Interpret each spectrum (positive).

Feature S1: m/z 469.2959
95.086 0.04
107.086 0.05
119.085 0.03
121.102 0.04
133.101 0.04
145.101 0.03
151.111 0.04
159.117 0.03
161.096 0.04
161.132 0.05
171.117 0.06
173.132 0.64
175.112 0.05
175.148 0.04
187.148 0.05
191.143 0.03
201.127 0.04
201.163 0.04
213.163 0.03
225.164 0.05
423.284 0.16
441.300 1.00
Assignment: Ion formula probably C29H41O5+. Confidence 0.70. Eluted at 5.3 min.
Peaks: 107.086 C8H11+ | 133.101 C10H13+ | 161.132 C12H17+ | 171.117 C13H15+ | 173.132 C13H17+ | 175.112 C12H15O+ | 187.148 C14H19+ | 225.164 C17H21+ | 441.300 C28H41O4+ loss of CO

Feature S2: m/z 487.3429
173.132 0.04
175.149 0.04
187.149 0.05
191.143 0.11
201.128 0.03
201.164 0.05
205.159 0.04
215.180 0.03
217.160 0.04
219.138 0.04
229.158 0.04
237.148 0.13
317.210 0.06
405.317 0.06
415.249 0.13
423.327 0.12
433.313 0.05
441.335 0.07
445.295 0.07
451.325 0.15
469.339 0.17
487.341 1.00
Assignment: Ion C30H47O5+, likely [M+H]+ of C30H46O5; structure open. Class: Prenol lipids. Confidence 0.84. Eluted at 5.3 min.
Structure candidates for C30H46O5 [M+H]+, most likely first: 2alpha,19alpha-Dihydroxy-3-oxo-urs-12-en-28-oic acid, CC1CCC2(C(=O)O)CCC3(C)C(=CCC4C5(C)CC(O)C(=O)C(C)(C)C5CCC43C)C2C1(C)O: 6% | CC1(C(=O)O)CCC2(C)CCC3(C)C(=CC(=O)C4C5(C)CC(O)C(O)C(C)(C)C5CCC43C)C2C1: 6% | something else: 88%
Peaks: 173.132 C13H17+ | 175.149 C13H19+ | 187.149 C14H19+ | 191.143 C13H19O+ | 201.128 C14H17O+ | 201.164 C15H21+ | 205.159 C14H21O+ | 215.180 C16H23+ | 219.138 C14H19O2+ | 229.158 C16H21O+ | 237.148 C14H21O3+ | 317.210 C20H29O3+ | 405.317 C29H41O+ loss of CH6O4 | 415.249 C25H35O5+ loss of C5H12 | 423.327 C29H43O2+ loss of CH2O2 + H2O | 441.335 C29H45O3+ loss of CH2O2 | 445.295 C27H41O5+ loss of C3H6 | 487.341 C30H47O5+ (precursor)

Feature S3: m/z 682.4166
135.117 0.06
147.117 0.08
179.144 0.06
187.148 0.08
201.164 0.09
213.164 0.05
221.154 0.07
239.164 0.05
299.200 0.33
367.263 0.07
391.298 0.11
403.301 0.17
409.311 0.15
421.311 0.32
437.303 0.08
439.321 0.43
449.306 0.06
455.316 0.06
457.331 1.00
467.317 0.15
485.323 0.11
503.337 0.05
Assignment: [M+NH4]+ of C36H56O11; a weak lead is Ilexsaponin A1, CC1CCC2(C(=O)OC3OC(CO)C(O)C(O)C3O)CCC3(C)C(=CCC4C5(C)CCC(O)C(C)(C(=O)O)C5CCC43C)C2C1(C)O or something close to it. Confidence 0.57. Eluted at 5.3 min.
Peaks: 135.117 C10H15+ | 147.117 C11H15+ | 179.144 C12H19O+ | 187.148 C14H19+ | 201.164 C15H21+ | 213.164 C16H21+ | 221.154 C14H21O2+ | 239.164 C14H23O3+ | 299.200 C20H27O2+ | 367.263 C25H35O2+ | 409.311 C28H41O2+ | 439.321 C29H43O3+ | 455.316 C29H43O4+ | 457.331 C29H45O4+ | 503.337 C30H47O6+

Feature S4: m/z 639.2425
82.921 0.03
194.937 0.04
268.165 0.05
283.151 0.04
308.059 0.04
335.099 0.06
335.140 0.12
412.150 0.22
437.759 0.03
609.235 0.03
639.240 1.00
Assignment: Ranked ion formulas (unconfirmed): C29H44NaO12S+, score 0.13. Precursor loses CH2O to 609.235. Eluted at 5.4 min.

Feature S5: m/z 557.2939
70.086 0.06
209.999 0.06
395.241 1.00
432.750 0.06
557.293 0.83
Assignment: Ion C26H46NaO11+, likely [M+Na]+ of C26H46O11; structure open. This scan alone may not settle the call. Confidence 0.74. Eluted at 5.2 min.
Peaks: 395.241 C20H36NaO6+ | 557.293 C26H46NaO11+ (precursor)

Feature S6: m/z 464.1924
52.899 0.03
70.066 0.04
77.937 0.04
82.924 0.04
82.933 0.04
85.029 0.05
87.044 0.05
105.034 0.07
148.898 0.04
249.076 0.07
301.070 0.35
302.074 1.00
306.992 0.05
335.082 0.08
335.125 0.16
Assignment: Low-mass fragments fit 85.029 C4H5O2+. Eluted at 5.6 min.

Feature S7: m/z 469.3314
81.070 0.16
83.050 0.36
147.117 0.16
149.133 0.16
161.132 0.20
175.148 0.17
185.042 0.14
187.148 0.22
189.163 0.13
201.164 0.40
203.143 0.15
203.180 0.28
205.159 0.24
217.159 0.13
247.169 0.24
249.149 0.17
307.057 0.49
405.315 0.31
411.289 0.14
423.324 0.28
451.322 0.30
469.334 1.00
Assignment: The ion is C30H45O4+. Class: Prenol lipids. Confidence 1.00. Eluted at 5.4 min.
Peaks: 81.070 C6H9+ | 83.050 C5H7O+ | 147.117 C11H15+ | 149.133 C11H17+ | 161.132 C12H17+ | 175.148 C13H19+ | 187.148 C14H19+ | 189.163 C14H21+ | 201.164 C15H21+ | 203.143 C14H19O+ | 203.180 C15H23+ | 205.159 C14H21O+ | 217.159 C15H21O+ | 247.169 C16H23O2+ | 249.149 C15H21O3+ | 405.315 C29H41O+ loss of CH2O2 + H2O | 411.289 C27H39O3+ loss of C3H6O | 423.324 C29H43O2+ loss of CH2O2 | 451.322 C30H43O3+ loss of H2O | 469.334 C30H45O4+ (precursor)

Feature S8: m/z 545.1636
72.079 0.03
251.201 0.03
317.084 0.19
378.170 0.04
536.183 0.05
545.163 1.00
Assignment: Ion formula probably C25H30NaO12+. Confidence 0.84. Eluted at 5.4 min.
Structure candidates for C25H30O12 [M+Na]+, most likely first: Lysidiside l, Oc1ccc(C=Cc2cc(O)cc(OC3OC(COC4OCC(O)C(O)C4O)C(O)C(O)C3O)c2)cc1: 12% | Lysidiside m, OCC1OC(OC2C(Oc3cc(O)cc(C=Cc4ccc(O)cc4)c3)OCC(O)C2O)C(O)C(O)C1O: 3% | something else: 85%
Peaks: 317.084 C11H18NaO9+ | 545.163 C25H30NaO12+ (precursor)

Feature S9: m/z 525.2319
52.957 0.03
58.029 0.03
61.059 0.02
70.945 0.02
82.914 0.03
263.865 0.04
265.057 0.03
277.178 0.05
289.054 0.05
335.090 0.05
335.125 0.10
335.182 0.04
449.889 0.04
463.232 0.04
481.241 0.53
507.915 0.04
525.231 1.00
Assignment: Ion C24H38NaO11+, likely [M+Na]+ of C24H38O11; structure open. This scan alone may not settle the call. Confidence 0.91. Eluted at 5.4 min.
Peaks: 277.178 C15H26NaO3+ | 289.054 C9H14NaO9+ | 335.182 C17H28NaO5+ | 463.232 C23H36NaO8+ loss of CH2O3 | 481.241 C23H38NaO9+ loss of CO2 | 525.231 C24H38NaO11+ (precursor)

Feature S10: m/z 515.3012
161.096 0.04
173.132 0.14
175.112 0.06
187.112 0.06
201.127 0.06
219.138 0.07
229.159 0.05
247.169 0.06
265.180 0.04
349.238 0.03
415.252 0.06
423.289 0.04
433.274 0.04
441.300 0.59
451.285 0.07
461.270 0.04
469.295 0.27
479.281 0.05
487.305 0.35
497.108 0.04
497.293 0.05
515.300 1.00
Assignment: Ion formula probably C30H43O7+. Confidence 0.65. Eluted at 5.3 min.
Peaks: 161.096 C11H13O+ | 173.132 C13H17+ | 175.112 C12H15O+ | 187.112 C13H15O+ | 201.127 C14H17O+ | 219.138 C14H19O2+ | 229.159 C16H21O+ | 247.169 C16H23O2+ | 265.180 C16H25O3+ | 349.238 C21H33O4+ | 423.289 C28H39O3+ loss of C2H4O4 | 433.274 C29H37O3+ loss of CH6O4 | 441.300 C28H41O4+ loss of C2H2O3 | 451.285 C29H39O4+ loss of CH2O2 + H2O | 461.270 C30H37O4+ loss of 3 H2O | 469.295 C29H41O5+ loss of CH2O2 | 479.281 C30H39O5+ loss of 2 H2O | 487.305 C29H43O6+ loss of CO | 497.293 C30H41O6+ loss of H2O | 515.300 C30H43O7+ (precursor)

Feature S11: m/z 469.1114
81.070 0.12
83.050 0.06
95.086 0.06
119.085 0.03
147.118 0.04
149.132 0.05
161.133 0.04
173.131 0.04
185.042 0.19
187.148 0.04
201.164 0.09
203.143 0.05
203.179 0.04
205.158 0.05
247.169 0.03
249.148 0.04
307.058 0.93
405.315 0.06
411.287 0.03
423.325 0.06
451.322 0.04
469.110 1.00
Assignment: Ion C22H22NaO10+, likely [M+Na]+ of C22H22O10; structure open. Confidence 0.78. Eluted at 5.4 min.
Peaks: 81.070 C6H9+ | 83.050 C5H7O+ | 95.086 C7H11+ | 147.118 C11H15+ | 149.132 C11H17+ | 161.133 C12H17+ | 185.042 C6H10NaO5+ | 187.148 C14H19+ | 203.143 C14H19O+ | 307.058 C16H12NaO5+ | 469.110 C22H22NaO10+ (precursor)

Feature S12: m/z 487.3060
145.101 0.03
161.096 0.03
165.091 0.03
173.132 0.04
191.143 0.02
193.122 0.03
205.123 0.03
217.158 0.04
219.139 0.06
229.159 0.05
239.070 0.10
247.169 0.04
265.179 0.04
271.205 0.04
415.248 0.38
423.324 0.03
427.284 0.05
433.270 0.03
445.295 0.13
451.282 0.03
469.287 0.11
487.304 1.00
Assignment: Ion formula probably C29H43O6+. Confidence 0.86. Eluted at 5.3 min.
Structure candidates for C29H42O6 [M+H]+, most likely first: CC(=O)OC1CCC2(C)C3=C(C(=O)CC2C1(C)C)C1(C)CCC(C(C)CCC(=O)O)C1(C)CC3=O: 37% | CC(=O)OCC(C)(O)CCC1=C(C)C2C(CC3C4CCC5CC(=O)CCC5(C)C4CC(=O)C32C)O1: 9% | CC(=O)OCC1(C)CCC2(OC3CC4C5CCC6CC(=O)CCC6(C)C5CC(=O)C4(C)C3C2C)O1: 9% | something else: 45%
Peaks: 145.101 C11H13+ | 161.096 C11H13O+ | 165.091 C10H13O2+ | 173.132 C13H17+ | 191.143 C13H19O+ | 193.122 C12H17O2+ | 205.123 C13H17O2+ | 217.158 C15H21O+ | 219.139 C14H19O2+ | 229.159 C16H21O+ | 239.070 C15H11O3+ | 247.169 C16H23O2+ | 265.179 C16H25O3+ | 271.205 C19H27O+ | 415.248 C25H35O5+ loss of C4H8O | 427.284 C27H39O4+ loss of C2H4O2 | 445.295 C27H41O5+ loss of C2H2O | 451.282 C29H39O4+ loss of 2 H2O | 487.304 C29H43O6+ (precursor)

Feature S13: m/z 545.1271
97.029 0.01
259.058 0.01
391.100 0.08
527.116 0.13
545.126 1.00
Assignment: Ion C24H26NaO13+, likely [M+Na]+ of C24H26O13; structure open. Confidence 0.84. Eluted at 5.2 min.
Structure candidates for C24H26O13 [M+Na]+, most likely first: O=C(OCC1(O)COC(OC2C(Oc3ccc(O)c(C(=O)O)c3)OCC(O)C2O)C1O)c1ccccc1 (in silico): 14% | something else: 86%
Peaks: 97.029 C5H5O2+ | 259.058 C12H12NaO5+ | 391.100 C17H20NaO9+ | 527.116 C24H24NaO12+ loss of H2O | 545.126 C24H26NaO13+ (precursor)

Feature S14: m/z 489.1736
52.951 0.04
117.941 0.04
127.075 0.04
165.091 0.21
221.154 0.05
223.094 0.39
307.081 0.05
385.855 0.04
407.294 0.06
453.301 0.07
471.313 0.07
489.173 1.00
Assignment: Ranked ion formulas (unconfirmed): C23H30NaO10+, score 0.49. Eluted at 5.4 min.

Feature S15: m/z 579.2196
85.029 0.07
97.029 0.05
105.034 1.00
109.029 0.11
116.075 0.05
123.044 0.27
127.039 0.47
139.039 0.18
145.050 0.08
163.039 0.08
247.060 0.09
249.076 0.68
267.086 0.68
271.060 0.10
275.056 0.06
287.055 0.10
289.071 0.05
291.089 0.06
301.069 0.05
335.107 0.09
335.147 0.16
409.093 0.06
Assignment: Ranked ion formulas (unconfirmed): C27H35N2O12+, score 0.09. Low-mass fragments fit 127.039 C6H7O3+, 123.044 C7H7O2+, 109.029 C6H5O2+, 97.029 C5H5O2+, 85.029 C4H5O2+. Eluted at 5.5 min.

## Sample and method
Organism: Amelanchier arborea
Mass spectrometer: Orbitrap Fusion
Sample: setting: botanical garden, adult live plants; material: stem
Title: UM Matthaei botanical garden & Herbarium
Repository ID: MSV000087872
